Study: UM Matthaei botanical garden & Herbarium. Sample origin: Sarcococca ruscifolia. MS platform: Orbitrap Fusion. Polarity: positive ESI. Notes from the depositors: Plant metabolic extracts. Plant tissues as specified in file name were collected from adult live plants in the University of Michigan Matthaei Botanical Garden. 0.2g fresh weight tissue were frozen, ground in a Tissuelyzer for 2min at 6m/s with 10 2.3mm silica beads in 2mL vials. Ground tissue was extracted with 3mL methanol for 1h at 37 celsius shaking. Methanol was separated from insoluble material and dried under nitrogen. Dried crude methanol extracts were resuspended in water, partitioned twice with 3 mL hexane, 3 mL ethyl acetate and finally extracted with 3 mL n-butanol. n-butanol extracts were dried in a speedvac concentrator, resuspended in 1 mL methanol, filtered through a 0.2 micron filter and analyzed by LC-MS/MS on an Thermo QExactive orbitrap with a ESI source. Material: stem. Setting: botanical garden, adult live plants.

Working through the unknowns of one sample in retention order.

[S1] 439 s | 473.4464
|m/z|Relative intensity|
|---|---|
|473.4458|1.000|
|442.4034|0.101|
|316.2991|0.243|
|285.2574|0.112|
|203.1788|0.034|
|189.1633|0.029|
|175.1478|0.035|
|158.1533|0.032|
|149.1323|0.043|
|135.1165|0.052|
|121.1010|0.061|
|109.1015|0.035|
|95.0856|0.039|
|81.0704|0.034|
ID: Losses from the precursor: CH5N to 442.4034. Candidate ion formulas, none certain: C31H57N2O+ (84% of fragment height). If right, neutral C31H56N2O, [M+H]+. Under C31H57N2O+: fragment formulas: 442.4034 C30H52NO+, 316.2991 C22H38N+, 285.2574 C21H33+, 203.1788 C15H23+, 189.1633 C14H21+, 175.1478 C13H19+, 158.1533 C9H20NO+, 149.1323 C11H17+, 135.1165 C10H15+, 121.1010 C9H13+, 109.1015 C8H13+, 95.0856 C7H11+, 81.0704 C6H9+.

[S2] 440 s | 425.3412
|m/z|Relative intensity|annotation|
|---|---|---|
|425.3436|0.161|C29H45O2+ precursor|
|351.2678|0.515|C25H35O+ loss of C4H10O|
|333.2579|0.086||
|239.1789|0.074|C18H23+|
|225.1631|0.139|C17H21+|
|187.1475|0.141|C14H19+|
|173.1325|0.058|C13H17+|
|129.1273|0.612|C8H17O+|
|121.1014|0.058|C9H13+|
|119.0855|0.156|C9H11+|
|83.0496|0.066|C5H7O+|
|73.0653|1.000|C4H9O+|
|57.0706|0.075|C4H9+|
|55.0549|0.815|C4H7+|
ID: Tentative composition C29H45O2+.

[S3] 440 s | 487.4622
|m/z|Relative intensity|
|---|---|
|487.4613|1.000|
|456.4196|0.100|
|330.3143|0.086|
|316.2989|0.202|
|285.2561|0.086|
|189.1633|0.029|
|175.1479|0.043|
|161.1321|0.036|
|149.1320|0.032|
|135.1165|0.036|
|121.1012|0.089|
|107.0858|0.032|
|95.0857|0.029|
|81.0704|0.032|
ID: Losses from the precursor: CH5N to 456.4196. Small ions: 161.1321 C12H17+, 149.1320 C11H17+, 135.1165 C10H15+, 121.1012 C9H13+, 107.0858 C8H11+, 95.0857 C7H11+. Candidate ion formulas, none certain: C32H59N2O+ (78% of fragment height).

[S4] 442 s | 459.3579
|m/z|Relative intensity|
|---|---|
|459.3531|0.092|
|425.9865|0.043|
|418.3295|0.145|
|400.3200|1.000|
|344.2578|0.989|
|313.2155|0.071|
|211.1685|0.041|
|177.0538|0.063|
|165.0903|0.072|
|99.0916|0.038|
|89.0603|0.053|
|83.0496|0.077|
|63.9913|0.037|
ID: Candidate ion formulas, none certain: C28H47N2O3+ (66% of fragment height). If right, neutral C28H46N2O3, [M+H]+. Under C28H47N2O3+: fragment formulas: 400.3200 C26H42NO2+, 344.2578 C22H34NO2+, 313.2155 C21H29O2+, 211.1685 C13H23O2+, 177.0538 C10H9O3+, 165.0903 C10H13O2+, 83.0496 C5H7O+.

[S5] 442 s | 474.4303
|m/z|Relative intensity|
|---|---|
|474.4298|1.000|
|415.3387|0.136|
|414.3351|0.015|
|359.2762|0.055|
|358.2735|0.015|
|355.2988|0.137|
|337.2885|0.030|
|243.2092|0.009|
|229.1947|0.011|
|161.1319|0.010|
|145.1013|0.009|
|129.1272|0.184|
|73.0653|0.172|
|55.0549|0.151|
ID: Small ions: 161.1319 C12H17+, 129.1272 C8H17O+.

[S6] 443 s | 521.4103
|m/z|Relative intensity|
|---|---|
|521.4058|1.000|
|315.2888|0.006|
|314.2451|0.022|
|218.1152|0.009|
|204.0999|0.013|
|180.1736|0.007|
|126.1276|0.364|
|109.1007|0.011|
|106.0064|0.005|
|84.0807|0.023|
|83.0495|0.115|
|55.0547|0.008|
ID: Small ions: 126.1276 C8H16N+, 84.0807 C5H10N+, 83.0495 C5H7O+. Candidate ion formulas, none certain: C34H53N2O2+ (64% of fragment height).

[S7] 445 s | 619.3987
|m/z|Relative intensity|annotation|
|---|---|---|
|437.3391|0.694||
|409.3442|0.257||
|391.3361|0.193|C29H43+|
|261.1846|0.227|C17H25O2+|
|215.1790|0.163|C16H23+|
|203.1793|0.706|C15H23+|
|201.1635|0.337|C15H21+|
|189.1637|0.424|C14H21+|
|177.1637|0.229|C13H21+|
|175.1478|0.166|C13H19+|
|165.0547|0.622|C9H9O3+|
|163.1481|0.160|C12H19+|
|147.1163|0.149|C11H15+|
|147.0438|1.000|C9H7O2+|
ID: Tentatively 3-O-cis-Coumaroylmaslinic acid, CC1(C)CCC2(C(=O)O)CCC3(C)C(=CCC4C5(C)CC(O)C(OC(=O)C=Cc6ccc(O)cc6)C(C)(C)C5CCC43C)C2C1 or a related isomer (C39H54O6, [M+H]+). Likely class: Prenol lipids.
Structure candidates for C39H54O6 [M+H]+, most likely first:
- 3-O-cis-Coumaroylmaslinic acid, CC1(C)CCC2(C(=O)O)CCC3(C)C(=CCC4C5(C)CC(O)C(OC(=O)C=Cc6ccc(O)cc6)C(C)(C)C5CCC43C)C2C1 17%
- CC1CCC2(C(=O)O)CCC3(C)C(=CCC4C5(C)CC(O)C(OC(=O)C=Cc6ccc(O)cc6)C(C)(C)C5CCC43C)C2C1C 9%
- other 74%

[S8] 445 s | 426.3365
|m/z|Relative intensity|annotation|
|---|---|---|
|426.3349|1.000|C28H44NO2+ precursor|
|330.3140|0.184||
|314.0587|0.047||
|191.1066|0.097|C12H15O2+|
|182.9800|0.056||
|124.1123|0.081|C8H14N+|
|121.1010|0.056|C9H13+|
|83.0495|0.105|C5H7O+|
ID: Tentative composition C28H44NO2+.

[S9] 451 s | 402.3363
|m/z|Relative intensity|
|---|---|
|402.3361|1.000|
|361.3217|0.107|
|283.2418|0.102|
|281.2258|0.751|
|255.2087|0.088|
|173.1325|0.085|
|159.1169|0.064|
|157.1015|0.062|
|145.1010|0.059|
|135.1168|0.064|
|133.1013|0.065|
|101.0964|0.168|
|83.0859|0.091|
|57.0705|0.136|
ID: Tentative composition C26H44NO2+.

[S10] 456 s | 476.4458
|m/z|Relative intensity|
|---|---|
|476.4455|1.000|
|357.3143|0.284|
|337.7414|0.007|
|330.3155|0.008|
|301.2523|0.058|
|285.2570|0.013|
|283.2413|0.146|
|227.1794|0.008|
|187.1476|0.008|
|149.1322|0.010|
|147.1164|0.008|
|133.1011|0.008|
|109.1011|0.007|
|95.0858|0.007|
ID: Candidate ion formulas, none certain: C31H58NO2+ (33% of fragment height).

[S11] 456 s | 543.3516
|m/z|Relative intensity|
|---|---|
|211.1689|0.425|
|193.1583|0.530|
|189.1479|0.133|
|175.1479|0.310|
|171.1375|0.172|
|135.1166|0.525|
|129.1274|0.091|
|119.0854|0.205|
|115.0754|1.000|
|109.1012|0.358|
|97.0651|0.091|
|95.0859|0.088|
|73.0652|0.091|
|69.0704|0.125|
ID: Candidate ion formulas, none certain: C29H51O9+ (90% of fragment height). If right, neutral C29H50O9, [M+H]+. Under C29H51O9+: fragments: 211.1689 C13H23O2+, 193.1583 C13H21O+, 189.1479 C10H21O3+, 175.1479 C13H19+, 171.1375 C10H19O2+, 135.1166 C10H15+, 129.1274 C8H17O+, 119.0854 C9H11+, 115.0754 C6H11O2+, 109.1012 C8H13+, 97.0651 C6H9O+, 95.0859 C7H11+, 73.0652 C4H9O+, 69.0704 C5H9+.

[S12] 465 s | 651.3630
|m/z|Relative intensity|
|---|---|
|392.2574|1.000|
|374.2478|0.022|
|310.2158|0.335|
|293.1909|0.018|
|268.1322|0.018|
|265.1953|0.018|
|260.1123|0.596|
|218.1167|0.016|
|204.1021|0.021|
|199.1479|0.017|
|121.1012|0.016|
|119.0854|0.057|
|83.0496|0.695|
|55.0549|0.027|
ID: Small ions: 119.0854 C9H11+, 83.0496 C5H7O+. Candidate ion formulas, none certain: C37H51N2O8+ (87% of fragment height).

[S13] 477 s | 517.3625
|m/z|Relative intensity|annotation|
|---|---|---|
|412.2848|0.133|C26H38NO3+|
|397.2969|0.630|C26H39NO2+•|
|396.2893|0.270|C26H38NO2+|
|394.2742|0.181||
|379.2866|0.208|C26H37NO+•|
|378.2787|0.306||
|350.2466|0.165||
|295.2049|0.233|C21H27O+|
|279.2101|0.352|C21H27+|
|119.0853|0.128|C9H11+|
|100.0759|0.628|C5H10NO+|
|83.0496|1.000|C5H7O+|
|62.0606|0.282|C2H8NO+|
|55.0549|0.140|C4H7+|
ID: C30H49N2O5+; most likely C30H48N2O5 as [M+H]+. No structure assigned.

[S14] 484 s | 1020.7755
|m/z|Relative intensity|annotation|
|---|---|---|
|1020.7722|0.038|C52H110NO17+ precursor|
|233.1746|0.045|C12H25O4+|
|231.1948|0.104|C13H27O3+|
|175.1328|0.078|C9H19O3+|
|173.1533|1.000|C10H21O2+|
|159.1378|0.024||
|157.1221|0.029||
|117.0910|0.415|C6H13O2+|
|115.1118|0.777|C7H15O+|
|115.0753|0.039||
|101.0963|0.105|C6H13O+|
|100.0762|0.017||
|99.0807|0.032||
|97.1015|0.040||
ID: Tentative composition C52H110NO17+.
Structure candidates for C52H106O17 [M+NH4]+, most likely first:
- CCCCOCC(C)OCC(C)OCC(C)OCC(C)OCC(C)OCC(C)OCC(C)OCC(C)OCC(C)OCC(C)OCC(C)OCC(C)OCC(C)OCC(C)OCC(C)OCC(C)O 48%
- other 52%

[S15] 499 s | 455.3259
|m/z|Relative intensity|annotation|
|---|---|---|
|455.3277|0.022|C28H43N2O3+ precursor|
|396.2888|0.182|C26H38NO2+ loss of C2H5NO|
|378.2790|0.023||
|314.2470|0.457|C21H32NO+|
|296.2358|0.026||
|218.1170|0.033||
|204.1015|0.123|C12H14NO2+|
|192.1015|0.023||
|136.0751|0.017||
|122.0600|0.035||
|97.1013|0.019||
|83.0495|1.000|C5H7O+|
|60.0450|0.024||
|55.0549|0.036||
ID: Tentative composition C28H43N2O3+.

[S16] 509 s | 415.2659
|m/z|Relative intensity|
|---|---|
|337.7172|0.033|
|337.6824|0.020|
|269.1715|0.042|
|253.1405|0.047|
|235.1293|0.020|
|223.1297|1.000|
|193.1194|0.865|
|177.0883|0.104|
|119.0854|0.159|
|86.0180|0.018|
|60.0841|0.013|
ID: Candidate ion formulas, none certain: C20H40NaO7+ (81% of fragment height). If right, neutral C20H40O7, [M+Na]+. Under C20H40NaO7+: assigned ions: 269.1715 C13H26NaO4+, 253.1405 C12H22NaO4+, 223.1297 C11H20NaO3+, 193.1194 C10H18NaO2+, 119.0854 C9H11+.
